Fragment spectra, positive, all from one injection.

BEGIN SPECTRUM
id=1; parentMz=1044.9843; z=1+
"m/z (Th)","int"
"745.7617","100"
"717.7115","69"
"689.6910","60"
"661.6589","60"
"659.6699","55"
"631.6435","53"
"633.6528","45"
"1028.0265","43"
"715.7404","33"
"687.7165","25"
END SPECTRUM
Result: Ion formula probably C67H130NO6+. A better scan would help confirm this. RT 4536 s.

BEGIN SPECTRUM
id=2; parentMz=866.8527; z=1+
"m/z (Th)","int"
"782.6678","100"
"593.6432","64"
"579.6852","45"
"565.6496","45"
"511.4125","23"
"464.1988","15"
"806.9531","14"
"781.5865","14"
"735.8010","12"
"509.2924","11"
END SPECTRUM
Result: Ion formula probably C55H112NO5+. A better scan would help confirm this. RT 4546 s.

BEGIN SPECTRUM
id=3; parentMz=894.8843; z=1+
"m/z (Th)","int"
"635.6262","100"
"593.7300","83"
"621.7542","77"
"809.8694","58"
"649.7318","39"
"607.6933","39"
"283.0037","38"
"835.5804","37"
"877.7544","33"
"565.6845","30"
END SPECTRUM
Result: Ion formula probably C57H116NO5+. A better scan would help confirm this. RT 4548 s.

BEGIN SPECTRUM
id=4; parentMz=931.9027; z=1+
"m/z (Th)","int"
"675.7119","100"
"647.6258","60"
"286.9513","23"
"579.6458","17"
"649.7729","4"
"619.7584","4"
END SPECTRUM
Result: Ion formula probably C61H119O5+. A better scan would help confirm this. Much of the strong signal is not assigned to this ion. RT 4559 s.

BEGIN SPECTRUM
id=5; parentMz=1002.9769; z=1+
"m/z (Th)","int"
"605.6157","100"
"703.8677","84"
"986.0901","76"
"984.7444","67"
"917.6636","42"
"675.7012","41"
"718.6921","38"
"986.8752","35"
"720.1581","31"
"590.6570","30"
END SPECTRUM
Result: Ion formula probably C65H128NO5+. A better scan would help confirm this. RT 4575 s.

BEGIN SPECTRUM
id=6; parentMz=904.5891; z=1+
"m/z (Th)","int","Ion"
"605.5734","100",""
"603.5416","52",""
"887.8589","19",""
"577.5301","16","C34H74O4P+"
"631.6121","15",""
"604.5751","7",""
"819.6533","6",""
"607.7079","4",""
END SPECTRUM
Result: Ion formula probably C47H87NO13P+. A better scan would help confirm this. RT 4578 s.

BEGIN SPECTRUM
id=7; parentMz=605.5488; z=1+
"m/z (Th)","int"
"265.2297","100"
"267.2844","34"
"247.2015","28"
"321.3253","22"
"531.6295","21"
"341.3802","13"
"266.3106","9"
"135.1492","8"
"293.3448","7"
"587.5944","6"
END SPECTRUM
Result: Ion formula probably C39H73O4+. A better scan would help confirm this. Much of the strong signal is not assigned to this ion. RT 4586 s.

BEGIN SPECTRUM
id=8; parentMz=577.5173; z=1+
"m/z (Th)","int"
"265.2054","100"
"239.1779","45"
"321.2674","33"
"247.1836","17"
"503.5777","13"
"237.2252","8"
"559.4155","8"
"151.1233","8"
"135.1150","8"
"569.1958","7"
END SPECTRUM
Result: Ion formula C37H69O4+; adduct and structure open. A better scan would help confirm this. RT 4589 s.

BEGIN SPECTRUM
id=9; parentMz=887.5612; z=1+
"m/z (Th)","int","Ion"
"627.5662","100","C40H76NaO3+"
"282.9625","63",""
"605.6268","22",""
"343.2552","5",""
"645.6534","4",""
END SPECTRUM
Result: Tentatively the lipid PI 36:1 (C45H85O13P, [M+Na]+). A better scan would help confirm this. RT 4594 s.

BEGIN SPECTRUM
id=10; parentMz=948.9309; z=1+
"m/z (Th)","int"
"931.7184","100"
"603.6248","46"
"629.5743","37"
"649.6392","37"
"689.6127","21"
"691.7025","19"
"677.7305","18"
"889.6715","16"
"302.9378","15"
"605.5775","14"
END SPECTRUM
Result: Ion formula probably C61H122NO5+. RT 4601 s.

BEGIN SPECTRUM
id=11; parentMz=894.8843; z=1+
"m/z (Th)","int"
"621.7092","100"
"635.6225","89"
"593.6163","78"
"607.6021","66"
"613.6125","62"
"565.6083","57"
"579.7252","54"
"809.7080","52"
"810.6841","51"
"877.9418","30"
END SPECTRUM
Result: Ion formula probably C57H116NO5+. A better scan would help confirm this. RT 4606 s.

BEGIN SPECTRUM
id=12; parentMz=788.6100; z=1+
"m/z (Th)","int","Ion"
"184.0008","100","C3H7NO6P+"
"603.6033","32",""
"647.5966","9","C42H79O4+"
"729.5299","8",""
"745.6079","7","C43H86O7P+"
"184.9492","6",""
"770.7748","5",""
"771.6599","4",""
END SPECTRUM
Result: Ion formula probably C44H87NO8P+. A better scan would help confirm this. RT 4611 s.

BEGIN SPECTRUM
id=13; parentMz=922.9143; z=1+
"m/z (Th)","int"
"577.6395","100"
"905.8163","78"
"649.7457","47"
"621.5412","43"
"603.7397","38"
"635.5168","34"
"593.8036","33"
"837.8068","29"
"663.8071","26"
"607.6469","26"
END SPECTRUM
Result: Ion formula probably C59H120NO5+. A better scan would help confirm this. RT 4620 s.

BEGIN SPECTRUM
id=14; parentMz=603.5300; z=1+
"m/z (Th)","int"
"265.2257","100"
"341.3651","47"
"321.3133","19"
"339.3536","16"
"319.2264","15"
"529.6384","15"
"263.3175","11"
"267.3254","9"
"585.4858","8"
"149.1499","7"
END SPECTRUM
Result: Ion formula C39H71O4+; adduct and structure open. A better scan would help confirm this. RT 4624 s.

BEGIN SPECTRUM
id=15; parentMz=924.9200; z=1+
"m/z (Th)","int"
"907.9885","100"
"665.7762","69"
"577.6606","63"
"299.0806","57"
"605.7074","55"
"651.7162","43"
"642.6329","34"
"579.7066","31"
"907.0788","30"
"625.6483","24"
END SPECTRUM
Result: Ion formula probably C59H120NO5+. What was isolated is the M+2 isotope of that ion. RT 4636 s.

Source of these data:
Organism or sample type: Homo sapiens
MS platform: LTQ Orbitrap Velos
Preparation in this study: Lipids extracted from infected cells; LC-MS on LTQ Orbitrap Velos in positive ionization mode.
Material: cells
Treatment: icSARS-CoV delta ORF6 mutant infection
Time: 12 h post-infection
Dose: MOI 5
Method: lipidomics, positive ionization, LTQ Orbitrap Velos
Strain: 2B4
Project: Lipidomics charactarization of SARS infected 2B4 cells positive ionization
